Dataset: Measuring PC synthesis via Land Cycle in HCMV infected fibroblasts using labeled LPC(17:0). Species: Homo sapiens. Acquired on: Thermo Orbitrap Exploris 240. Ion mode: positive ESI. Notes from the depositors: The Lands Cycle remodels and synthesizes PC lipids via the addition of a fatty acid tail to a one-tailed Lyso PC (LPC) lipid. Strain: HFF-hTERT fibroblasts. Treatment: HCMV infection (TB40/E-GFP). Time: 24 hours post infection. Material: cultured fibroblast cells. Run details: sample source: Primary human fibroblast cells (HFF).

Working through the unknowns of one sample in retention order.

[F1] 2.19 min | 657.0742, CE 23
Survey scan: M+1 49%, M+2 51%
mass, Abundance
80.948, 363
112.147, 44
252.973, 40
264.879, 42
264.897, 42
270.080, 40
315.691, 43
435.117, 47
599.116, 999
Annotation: Reads as inorganic or metal-containing ion. This scan alone may not settle the call.

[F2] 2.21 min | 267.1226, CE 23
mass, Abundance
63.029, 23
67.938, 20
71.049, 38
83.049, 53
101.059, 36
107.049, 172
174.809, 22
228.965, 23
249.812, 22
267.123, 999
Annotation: Likely formula C14H18O5 ([M+H]+, ion C14H19O5+). This scan alone may not settle the call.
Peaks:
267.123: precursor
107.049: C7H7O+ (C7H12O4 lost)
101.059: C5H9O2+ (C9H10O3 lost)
83.049: C5H7O+ (C9H12O4 lost)
71.049: C4H7O+ (C10H12O4 lost)
Structure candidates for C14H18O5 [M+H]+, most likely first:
COC1CC(O)C2OC(c3ccccc3)OCC2O1 0.08
Methyl 4,6-O-benzylidene-3-deoxy-a-glucopyranoside, COC1OC2COC(c3ccccc3)OC2CC1O 0.07
CC1OC2COC(c3ccccc3)OC2C(O)C1O 0.05
O=C(CCc1ccc(O)cc1)OCC1(CO)COC1 (in silico) 0.04
[5-(hydroxymethyl)-2-phenyl-1,3-dioxan-5-yl]methyl acetate, CC(=O)OCC1(CO)COC(c2ccccc2)OC1 (in silico) 0.03
other 0.73

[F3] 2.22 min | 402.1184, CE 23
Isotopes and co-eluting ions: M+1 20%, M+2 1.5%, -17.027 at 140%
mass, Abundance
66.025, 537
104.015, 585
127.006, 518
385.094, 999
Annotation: Ion formula probably C20H20NO8+. Another ion of the same compound would help confirm this.

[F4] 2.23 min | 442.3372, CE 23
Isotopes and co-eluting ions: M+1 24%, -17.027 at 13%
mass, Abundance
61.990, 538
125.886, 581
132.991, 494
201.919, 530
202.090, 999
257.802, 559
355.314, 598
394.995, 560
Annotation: Ion formula probably C21H48NO8+. Another ion of the same compound would help confirm this.

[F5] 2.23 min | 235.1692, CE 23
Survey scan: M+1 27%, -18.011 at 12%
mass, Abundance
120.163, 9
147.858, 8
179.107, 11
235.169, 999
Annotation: Composition C15H23O2+; not identified further.

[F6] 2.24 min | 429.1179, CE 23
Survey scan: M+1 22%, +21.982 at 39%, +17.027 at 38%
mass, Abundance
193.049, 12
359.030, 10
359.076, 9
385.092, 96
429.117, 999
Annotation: Reads as siloxane background ion. This scan alone may not settle the call.

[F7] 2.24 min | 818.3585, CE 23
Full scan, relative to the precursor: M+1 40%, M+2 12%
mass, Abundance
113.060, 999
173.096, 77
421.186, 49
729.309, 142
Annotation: Ion formula probably C41H56NO16+.
Peaks:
421.186: C22H29O8+
173.096: C12H13O+
113.060: C6H9O2+

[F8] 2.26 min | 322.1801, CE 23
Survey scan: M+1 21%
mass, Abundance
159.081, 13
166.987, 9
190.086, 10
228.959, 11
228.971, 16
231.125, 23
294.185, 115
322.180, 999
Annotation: Ion formula probably C21H24NO2+.
Peaks:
322.180: precursor
294.185: C20H24NO+ (CO lost)
231.125: C14H17NO2+•
190.086: C11H12NO2+ (C10H12 lost)
159.081: C11H11O+ (C10H13NO lost)

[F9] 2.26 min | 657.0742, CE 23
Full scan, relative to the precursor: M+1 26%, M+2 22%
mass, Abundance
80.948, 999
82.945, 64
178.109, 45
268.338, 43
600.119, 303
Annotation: Reads as inorganic or metal-containing ion. This scan alone may not settle the call.

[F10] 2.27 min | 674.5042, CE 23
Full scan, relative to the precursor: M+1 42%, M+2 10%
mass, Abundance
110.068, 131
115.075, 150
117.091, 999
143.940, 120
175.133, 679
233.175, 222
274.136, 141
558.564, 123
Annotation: Tentatively PPG (11), CC(O)COC(C)COC(C)COC(C)COC(C)COC(C)COC(C)COC(C)COC(C)COC(C)COC(C)CO (C33H68O12, [M+NH4]+). Class: Organooxygen compounds.
Peaks:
233.175: C12H25O4+
175.133: C9H19O3+
117.091: C6H13O2+
115.075: C6H11O2+
Structure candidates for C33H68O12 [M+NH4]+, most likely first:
PPG (11), CC(O)COC(C)COC(C)COC(C)COC(C)COC(C)COC(C)COC(C)COC(C)COC(C)COC(C)CO 0.69
other 0.31

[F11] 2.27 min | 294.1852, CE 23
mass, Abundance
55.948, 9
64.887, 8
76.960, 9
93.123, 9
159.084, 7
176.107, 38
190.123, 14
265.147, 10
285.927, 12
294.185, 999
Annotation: Ion formula probably C20H24NO+.
Peaks:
294.185: precursor
265.147: C18H19NO+•
190.123: C12H16NO+ (C8H8 lost)
176.107: C11H14NO+ (C9H10 lost)

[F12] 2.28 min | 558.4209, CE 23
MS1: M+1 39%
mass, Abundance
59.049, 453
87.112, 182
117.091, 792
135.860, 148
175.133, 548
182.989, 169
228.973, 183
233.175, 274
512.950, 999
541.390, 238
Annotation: Ion formula probably C27H60NO10+. This scan alone may not settle the call.
Peaks:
233.175: C12H25O4+
175.133: C9H19O3+
117.091: C6H13O2+
59.049: C3H7O+

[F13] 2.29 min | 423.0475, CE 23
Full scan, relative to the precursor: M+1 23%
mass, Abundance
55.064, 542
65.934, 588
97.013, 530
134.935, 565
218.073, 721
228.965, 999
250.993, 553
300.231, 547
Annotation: Ion formula probably C20H16KO8+. Another ion of the same compound would help confirm this.

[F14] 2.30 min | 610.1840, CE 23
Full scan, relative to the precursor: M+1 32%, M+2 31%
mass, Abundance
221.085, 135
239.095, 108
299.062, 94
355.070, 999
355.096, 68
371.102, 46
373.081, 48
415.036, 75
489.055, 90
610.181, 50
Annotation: Reads as siloxane background ion.

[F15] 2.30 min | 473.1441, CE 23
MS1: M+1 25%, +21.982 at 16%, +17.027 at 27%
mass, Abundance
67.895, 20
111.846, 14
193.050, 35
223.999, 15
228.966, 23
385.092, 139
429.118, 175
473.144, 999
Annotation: [M+H]+ of C24H24O10; a weak lead is O=C1OCCOCCOC(=O)c2cccc(c2)C(=O)OCCOCCOC(=O)c2cccc1c2 or something close to it.
Peaks:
473.144: precursor
429.118: C22H21O9+ (C2H4O lost)
385.092: C20H17O8+ (C4H8O2 lost)
193.050: C10H9O4+
Structure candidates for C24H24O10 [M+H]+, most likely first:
O=C1OCCOCCOC(=O)c2ccc(cc2)C(=O)OCCOCCOC(=O)c2ccc1cc2 0.30
O=C1OCCOCCOC(=O)c2cccc(c2)C(=O)OCCOCCOC(=O)c2cccc1c2 0.26
O=C1OCCOCCOC(=O)c2ccccc2C(=O)OCCOCCOC(=O)c2ccccc21 0.05
other 0.39

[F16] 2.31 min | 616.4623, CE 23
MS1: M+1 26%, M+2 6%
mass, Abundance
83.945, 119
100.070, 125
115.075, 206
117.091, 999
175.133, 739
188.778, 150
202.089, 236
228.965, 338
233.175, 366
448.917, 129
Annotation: [M+NH4]+ of C30H62O11; probably PPG (10), CC(O)COC(C)COC(C)COC(C)COC(C)COC(C)COC(C)COC(C)COC(C)COC(C)CO or a near isomer. Class: Organooxygen compounds.
Peaks:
233.175: C12H25O4+
175.133: C9H19O3+
117.091: C6H13O2+
115.075: C6H11O2+
Structure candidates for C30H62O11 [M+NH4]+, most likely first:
PPG (10), CC(O)COC(C)COC(C)COC(C)COC(C)COC(C)COC(C)COC(C)COC(C)COC(C)CO 0.45
CC(O)COC(C)COC(C)COC(C)COC(C)COCC(C)OCC(C)OCC(C)OCC(C)OCC(C)O 0.10
other 0.45

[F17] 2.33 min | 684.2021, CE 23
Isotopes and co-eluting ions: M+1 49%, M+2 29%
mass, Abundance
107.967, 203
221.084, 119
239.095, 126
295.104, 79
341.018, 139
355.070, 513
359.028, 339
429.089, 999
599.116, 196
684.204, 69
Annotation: Reads as siloxane background ion.

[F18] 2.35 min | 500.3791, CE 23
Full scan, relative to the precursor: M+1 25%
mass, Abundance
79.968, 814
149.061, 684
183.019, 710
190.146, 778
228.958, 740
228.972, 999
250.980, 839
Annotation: Ion formula probably C24H54NO9+. This scan alone may not settle the call.

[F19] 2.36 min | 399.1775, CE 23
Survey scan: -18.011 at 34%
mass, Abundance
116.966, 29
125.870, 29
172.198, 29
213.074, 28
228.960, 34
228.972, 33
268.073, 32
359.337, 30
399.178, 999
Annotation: Ion formula probably C21H28NaO6+. This scan alone may not settle the call.

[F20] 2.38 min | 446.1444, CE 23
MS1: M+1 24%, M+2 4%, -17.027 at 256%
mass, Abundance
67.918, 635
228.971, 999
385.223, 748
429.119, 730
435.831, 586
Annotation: Ion formula probably C22H24NO9+. Another ion of the same compound would help confirm this. Much of the strong signal is not assigned to this ion.

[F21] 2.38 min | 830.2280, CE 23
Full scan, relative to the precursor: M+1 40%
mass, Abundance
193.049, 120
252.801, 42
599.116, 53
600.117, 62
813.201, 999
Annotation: Tentatively O=C1OCCOCCOC(=O)c2ccc(cc2)C(=O)OCCOC(=O)c2ccc(cc2)C(=O)OCCOC(=O)c2ccc(cc2)C(=O)OCCOC(=O)c2ccc1cc2 (C42H36O17, [M+NH4]+).
Peaks:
813.201: C42H37O17+ (NH3 lost)
193.049: C10H9O4+
Structure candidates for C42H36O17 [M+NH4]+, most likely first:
O=C1OCCOCCOC(=O)c2ccc(cc2)C(=O)OCCOC(=O)c2ccc(cc2)C(=O)OCCOC(=O)c2ccc(cc2)C(=O)OCCOC(=O)c2ccc1cc2 0.53
other 0.47

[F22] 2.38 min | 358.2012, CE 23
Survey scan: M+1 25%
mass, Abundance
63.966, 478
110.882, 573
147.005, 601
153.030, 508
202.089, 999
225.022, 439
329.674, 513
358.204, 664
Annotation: Ion formula probably C21H28NO4+. This scan alone may not settle the call. Much of the strong signal is not assigned to this ion.

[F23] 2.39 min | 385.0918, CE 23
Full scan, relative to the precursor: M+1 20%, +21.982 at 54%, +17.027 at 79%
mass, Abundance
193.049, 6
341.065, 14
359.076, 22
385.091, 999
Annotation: Tentatively O=C1OCCOC(=O)c2ccc(cc2)C(=O)OCCOC(=O)c2ccc1cc2 (C20H16O8, [M+H]+).
Peaks:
385.091: precursor
359.076: C18H15O8+ (C2H2 lost)
341.065: C18H13O7+ (C2H4O lost)
193.049: C10H9O4+ (C10H8O4 lost)
Structure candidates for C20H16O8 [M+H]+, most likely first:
O=C1OCCOC(=O)c2ccc(cc2)C(=O)OCCOC(=O)c2ccc1cc2 0.63
O=C1OCCOC(=O)c2cccc(c2)C(=O)OCCOC(=O)c2cccc1c2 0.05
other 0.32

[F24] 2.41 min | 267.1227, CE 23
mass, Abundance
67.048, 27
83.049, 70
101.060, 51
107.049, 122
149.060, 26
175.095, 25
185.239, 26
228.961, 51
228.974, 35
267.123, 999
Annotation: Ion formula probably C14H19O5+.
Peaks:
267.123: precursor
149.060: C9H9O2+ (C5H10O3 lost)
107.049: C7H7O+ (C7H12O4 lost)
101.060: C5H9O2+ (C9H10O3 lost)
83.049: C5H7O+ (C9H12O4 lost)
Structure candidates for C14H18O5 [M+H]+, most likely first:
Methyl 4,6-O-benzylidene-3-deoxy-a-glucopyranoside, COC1OC2COC(c3ccccc3)OC2CC1O 0.34
other 0.66

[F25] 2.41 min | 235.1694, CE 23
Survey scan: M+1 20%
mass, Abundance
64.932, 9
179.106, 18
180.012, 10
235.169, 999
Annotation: Ion formula probably C15H23O2+.

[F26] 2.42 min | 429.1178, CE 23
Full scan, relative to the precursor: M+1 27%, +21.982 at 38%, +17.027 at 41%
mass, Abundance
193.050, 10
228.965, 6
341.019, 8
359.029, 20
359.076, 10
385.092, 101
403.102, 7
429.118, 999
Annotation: Reads as siloxane background ion. This scan alone may not settle the call.

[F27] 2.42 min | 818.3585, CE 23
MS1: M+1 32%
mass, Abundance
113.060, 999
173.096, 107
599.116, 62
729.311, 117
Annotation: Ion formula probably C41H56NO16+.
Peaks:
729.311: C38H49O14+ (C3H7NO2 lost)
173.096: C12H13O+
113.060: C6H9O2+

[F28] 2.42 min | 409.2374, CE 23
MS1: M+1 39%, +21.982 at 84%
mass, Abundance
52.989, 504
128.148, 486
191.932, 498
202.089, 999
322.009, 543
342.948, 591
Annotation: Ion formula probably C26H33O4+. This scan alone may not settle the call.

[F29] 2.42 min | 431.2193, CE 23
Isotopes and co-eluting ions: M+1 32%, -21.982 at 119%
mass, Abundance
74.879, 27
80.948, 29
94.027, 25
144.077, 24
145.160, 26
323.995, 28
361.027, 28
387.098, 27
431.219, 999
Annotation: Ion formula probably C26H32NaO4+. Another ion of the same compound would help confirm this.

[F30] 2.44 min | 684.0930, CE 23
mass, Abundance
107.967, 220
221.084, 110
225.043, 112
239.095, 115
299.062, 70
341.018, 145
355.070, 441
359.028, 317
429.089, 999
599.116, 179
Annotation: Reads as siloxane background ion. The spectrum may be mixed.

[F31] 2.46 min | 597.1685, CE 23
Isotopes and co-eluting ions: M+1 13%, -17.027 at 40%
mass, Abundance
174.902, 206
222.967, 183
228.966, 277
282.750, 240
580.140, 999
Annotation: Ranked ion formulas (unconfirmed): C27H33BrF3N4O3+ (score 0.50, explains 83%).

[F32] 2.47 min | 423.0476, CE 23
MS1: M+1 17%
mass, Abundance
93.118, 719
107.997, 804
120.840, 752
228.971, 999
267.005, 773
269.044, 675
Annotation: Ion formula probably C20H16KO8+. Another ion of the same compound would help confirm this.

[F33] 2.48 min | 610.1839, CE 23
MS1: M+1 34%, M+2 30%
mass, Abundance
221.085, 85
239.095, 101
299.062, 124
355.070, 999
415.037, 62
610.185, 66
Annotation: Reads as siloxane background ion.

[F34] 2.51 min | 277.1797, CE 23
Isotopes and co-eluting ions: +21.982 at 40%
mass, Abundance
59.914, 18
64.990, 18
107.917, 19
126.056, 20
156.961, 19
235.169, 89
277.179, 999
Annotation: Ion formula probably C17H25O3+.
